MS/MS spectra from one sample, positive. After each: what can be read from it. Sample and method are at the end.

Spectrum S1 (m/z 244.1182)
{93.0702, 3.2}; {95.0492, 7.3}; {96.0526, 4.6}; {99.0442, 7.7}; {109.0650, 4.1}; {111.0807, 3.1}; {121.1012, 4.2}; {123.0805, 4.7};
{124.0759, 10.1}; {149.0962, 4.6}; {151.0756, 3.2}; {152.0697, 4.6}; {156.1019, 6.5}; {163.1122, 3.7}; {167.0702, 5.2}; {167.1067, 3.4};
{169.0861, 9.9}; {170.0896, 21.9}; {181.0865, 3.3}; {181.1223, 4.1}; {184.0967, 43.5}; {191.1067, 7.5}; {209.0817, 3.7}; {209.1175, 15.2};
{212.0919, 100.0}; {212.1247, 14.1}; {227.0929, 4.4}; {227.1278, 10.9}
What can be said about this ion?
Likely formula C11H17NO5 ([M+H]+, ion C11H18NO5+). (p = 0.85). RT = 4.7 min.
Annotated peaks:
  95.0492 = C6H7O+ (C5H11NO4 lost)
  99.0442 = C5H7O2+ (C6H11NO3 lost)
  109.0650 = C7H9O+ (C4H9NO4 lost)
  121.1012 = C9H13+ (C2H5NO5 lost)
  123.0805 = C8H11O+ (C3H7NO4 lost)
  124.0759 = C7H10NO+ (C4H8O4 lost)
  149.0962 = C10H13O+ (CH5NO4 lost)
  156.1019 = C8H14NO2+ (C3H4O3 lost)
  167.0702 = C9H11O3+ (C2H7NO2 lost)
  169.0861 = C9H13O3+ (C2H5NO2 lost)
  184.0967 = C9H14NO3+ (C2H4O2 lost)
  212.0919 = C10H14NO4+ (CH4O lost)

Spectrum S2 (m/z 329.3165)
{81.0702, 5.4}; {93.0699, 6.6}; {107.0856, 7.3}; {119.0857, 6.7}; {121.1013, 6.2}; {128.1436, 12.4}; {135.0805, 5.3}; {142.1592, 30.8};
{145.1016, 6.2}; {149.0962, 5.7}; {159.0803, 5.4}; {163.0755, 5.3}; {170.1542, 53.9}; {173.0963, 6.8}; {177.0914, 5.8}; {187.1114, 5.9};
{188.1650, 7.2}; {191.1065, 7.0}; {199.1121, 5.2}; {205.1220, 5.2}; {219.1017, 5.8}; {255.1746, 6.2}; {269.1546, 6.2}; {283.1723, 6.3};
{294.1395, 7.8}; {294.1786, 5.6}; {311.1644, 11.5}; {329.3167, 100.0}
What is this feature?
Likely formula C19H40N2O2 ([M+H]+, ion C19H41N2O2+). This scan alone may not settle the call. (p = 0.91). RT = 7.3 min.
Annotated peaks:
  81.0702 = C6H9+
  93.0699 = C7H9+
  107.0856 = C8H11+
  119.0857 = C9H11+
  121.1013 = C9H13+
  128.1436 = C8H18N+
  135.0805 = C9H11O+ (C10H30N2O lost)
  142.1592 = C9H20N+ (C10H21NO2 lost)
  145.1016 = C11H13+ (C8H28N2O2 lost)
  149.0962 = C10H13O+ (C9H28N2O lost)
  170.1542 = C10H20NO+ (C9H21NO lost)
  188.1650 = C10H22NO2+ (C9H19N lost)
  329.3167 = C19H41N2O2+ precursor

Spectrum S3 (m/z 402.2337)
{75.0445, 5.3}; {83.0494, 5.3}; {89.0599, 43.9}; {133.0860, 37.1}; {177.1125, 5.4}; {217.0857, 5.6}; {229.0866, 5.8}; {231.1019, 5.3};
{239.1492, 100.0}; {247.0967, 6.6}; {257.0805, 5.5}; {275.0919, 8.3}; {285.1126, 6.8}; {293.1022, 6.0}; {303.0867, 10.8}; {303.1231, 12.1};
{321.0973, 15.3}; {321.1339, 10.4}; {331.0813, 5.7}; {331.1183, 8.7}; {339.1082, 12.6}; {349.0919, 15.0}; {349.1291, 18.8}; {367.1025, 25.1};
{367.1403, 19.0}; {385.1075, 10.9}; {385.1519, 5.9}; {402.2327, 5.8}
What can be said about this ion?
Tentative composition C16H36NO10+. This spectrum alone may not be enough to confirm it. (p = 0.69). RT = 2.9 min.
Annotated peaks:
  75.0445 = C3H7O2+
  83.0494 = C5H7O+
  89.0599 = C4H9O2+
  177.1125 = C8H17O4+
  217.0857 = C13H13O3+ (C3H23NO7 lost)
  239.1492 = C10H23O6+ (C6H13NO4 lost)
  402.2327 = C16H36NO10+ precursor

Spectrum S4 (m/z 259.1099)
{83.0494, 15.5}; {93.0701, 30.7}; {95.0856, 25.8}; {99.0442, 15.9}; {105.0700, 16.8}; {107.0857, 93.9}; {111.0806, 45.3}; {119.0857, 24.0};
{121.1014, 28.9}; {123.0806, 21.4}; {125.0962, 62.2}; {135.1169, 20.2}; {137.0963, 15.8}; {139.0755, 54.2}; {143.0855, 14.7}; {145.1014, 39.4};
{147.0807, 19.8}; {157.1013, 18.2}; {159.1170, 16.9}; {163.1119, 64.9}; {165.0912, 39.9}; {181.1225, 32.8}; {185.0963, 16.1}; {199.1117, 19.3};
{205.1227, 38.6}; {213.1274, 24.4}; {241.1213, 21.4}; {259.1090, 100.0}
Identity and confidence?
By mass alone: 165.0912 C10H13O2+, 163.1119 C11H15O+, 159.1170 C12H15+, 157.1013 C12H13+, 145.1014 C11H13+, 143.0855 C11H11+, 139.0755 C8H11O2+, 137.0963 C9H13O+, 135.1169 C10H15+, 125.0962 C8H13O+, 123.0806 C8H11O+, 121.1014 C9H13+, 119.0857 C9H11+, 111.0806 C7H11O+, 107.0857 C8H11+, 105.0700 C8H9+, 99.0442 C5H7O2+, 95.0856 C7H11+, 93.0701 C7H9+, 83.0494 C5H7O+. Tentative formulas, best first: C12H20O4P+, score 0.30; C14H20KO2+, score 0.10. RT = 7.5 min

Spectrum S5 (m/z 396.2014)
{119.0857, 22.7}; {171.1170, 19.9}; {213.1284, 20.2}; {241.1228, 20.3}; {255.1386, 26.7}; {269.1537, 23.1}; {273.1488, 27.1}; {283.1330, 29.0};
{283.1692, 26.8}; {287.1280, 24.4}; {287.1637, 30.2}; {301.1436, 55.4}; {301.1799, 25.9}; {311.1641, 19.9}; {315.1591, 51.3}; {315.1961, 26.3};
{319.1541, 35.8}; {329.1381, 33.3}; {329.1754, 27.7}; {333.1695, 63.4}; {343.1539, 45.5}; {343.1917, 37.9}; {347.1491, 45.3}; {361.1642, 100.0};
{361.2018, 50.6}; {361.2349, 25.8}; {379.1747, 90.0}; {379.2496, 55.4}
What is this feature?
Likely formula C20H26O7 ([M+NH4]+, ion C20H30NO7+). This scan alone may not settle the call. (p = 0.87). RT = 7.6 min.
Annotated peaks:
  119.0857 = C9H11+
  171.1170 = C13H15+
  213.1284 = C15H17O+ (C5H13NO6 lost)
  255.1386 = C17H19O2+ (C3H11NO5 lost)
  269.1537 = C18H21O2+ (C2H9NO5 lost)
  273.1488 = C17H21O3+ (C3H9NO4 lost)
  283.1330 = C18H19O3+ (C2H11NO4 lost)
  283.1692 = C19H23O2+ (CH7NO5 lost)
  287.1280 = C17H19O4+ (C3H11NO3 lost)
  287.1637 = C18H23O3+ (C2H7NO4 lost)
  301.1436 = C18H21O4+ (C2H9NO3 lost)
  301.1799 = C19H25O3+ (CH5NO4 lost)
  315.1591 = C19H23O4+ (CH7NO3 lost)
  319.1541 = C18H23O5+ (C2H7NO2 lost)
  329.1381 = C19H21O5+ (CH9NO2 lost)
  333.1695 = C19H25O5+ (CH5NO2 lost)
  343.1539 = C20H23O5+ (2 H2O + NH3 lost)
  347.1491 = C19H23O6+ (CH7NO lost)
  361.1642 = C20H25O6+ (H2O + NH3 lost)
  379.1747 = C20H27O7+ (NH3 lost)

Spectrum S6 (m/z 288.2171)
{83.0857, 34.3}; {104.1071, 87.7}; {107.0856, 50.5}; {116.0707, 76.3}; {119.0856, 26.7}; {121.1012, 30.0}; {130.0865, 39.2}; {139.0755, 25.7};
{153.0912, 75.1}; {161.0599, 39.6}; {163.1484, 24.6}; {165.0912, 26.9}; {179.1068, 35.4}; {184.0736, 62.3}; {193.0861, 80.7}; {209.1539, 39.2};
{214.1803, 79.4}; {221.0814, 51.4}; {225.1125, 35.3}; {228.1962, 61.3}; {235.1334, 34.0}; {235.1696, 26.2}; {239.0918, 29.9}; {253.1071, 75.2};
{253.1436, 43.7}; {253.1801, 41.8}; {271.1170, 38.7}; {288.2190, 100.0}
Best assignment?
Losses from the precursor: H2O + NH3 to 253.1801, C2H4O2 to 228.1962. By mass alone: 130.0865 C6H12NO2+, 116.0707 C5H10NO2+, 104.1071 C5H14NO+, 83.0857 C6H11+. RT = 5.7 min

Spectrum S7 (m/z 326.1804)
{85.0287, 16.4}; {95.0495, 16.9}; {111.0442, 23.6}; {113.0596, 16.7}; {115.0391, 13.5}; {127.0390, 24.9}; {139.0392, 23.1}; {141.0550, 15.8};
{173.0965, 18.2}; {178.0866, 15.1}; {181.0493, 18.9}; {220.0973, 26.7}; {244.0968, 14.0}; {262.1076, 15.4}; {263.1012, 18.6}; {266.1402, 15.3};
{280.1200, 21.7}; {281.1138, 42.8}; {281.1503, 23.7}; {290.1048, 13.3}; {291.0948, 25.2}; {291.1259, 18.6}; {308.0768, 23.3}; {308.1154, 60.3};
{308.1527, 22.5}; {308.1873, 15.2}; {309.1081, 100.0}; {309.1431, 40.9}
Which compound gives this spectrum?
By mass alone: 141.0550 C7H9O3+, 139.0392 C7H7O3+, 127.0390 C6H7O3+, 115.0391 C5H7O3+, 113.0596 C6H9O2+, 111.0442 C6H7O2+, 95.0495 C6H7O+, 85.0287 C4H5O2+. RT = 1.6 min

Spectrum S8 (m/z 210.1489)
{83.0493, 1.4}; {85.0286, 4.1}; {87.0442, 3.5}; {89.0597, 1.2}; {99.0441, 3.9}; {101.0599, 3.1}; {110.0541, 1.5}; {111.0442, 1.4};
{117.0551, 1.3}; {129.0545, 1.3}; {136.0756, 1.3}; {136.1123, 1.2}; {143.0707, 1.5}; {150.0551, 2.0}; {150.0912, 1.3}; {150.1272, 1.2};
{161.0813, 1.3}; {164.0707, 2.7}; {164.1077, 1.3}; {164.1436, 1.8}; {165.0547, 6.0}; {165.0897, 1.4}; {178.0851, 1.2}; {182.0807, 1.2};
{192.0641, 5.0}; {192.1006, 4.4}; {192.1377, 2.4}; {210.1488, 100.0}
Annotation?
The ion is C12H20NO2+. RT = 1.8 min

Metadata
Source given for the study: Ocean Environmental Samples
Instrument: Q Exactive
Method: Q Exactive
Study: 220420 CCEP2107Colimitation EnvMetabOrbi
